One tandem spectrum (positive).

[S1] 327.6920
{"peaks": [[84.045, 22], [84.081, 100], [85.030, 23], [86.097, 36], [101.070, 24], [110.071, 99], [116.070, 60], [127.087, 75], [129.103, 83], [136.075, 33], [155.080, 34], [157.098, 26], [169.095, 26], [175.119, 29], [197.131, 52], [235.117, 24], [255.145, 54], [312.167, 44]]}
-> Small ions: 127.087 C6H11N2O+, 116.070 C5H10NO2+, 110.071 C5H8N3+, 101.070 C4H9N2O+, 86.097 C5H12N+, 84.081 C5H10N+. No formula scored well. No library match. Retention time: 1.9 min.

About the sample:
Species: Cutibacterium acnes
Mass spectrometer: maXis
Preparation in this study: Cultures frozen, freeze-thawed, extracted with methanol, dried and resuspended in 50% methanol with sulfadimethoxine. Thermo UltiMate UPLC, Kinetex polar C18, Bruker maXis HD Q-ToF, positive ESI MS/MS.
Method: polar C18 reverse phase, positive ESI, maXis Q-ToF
Material: bacterial culture
Strain: Propionibacterium acnes HL045PA1
Time: 72 h anaerobic incubation
Extract: methanol
Medium: fecal culture medium with bile salts
Data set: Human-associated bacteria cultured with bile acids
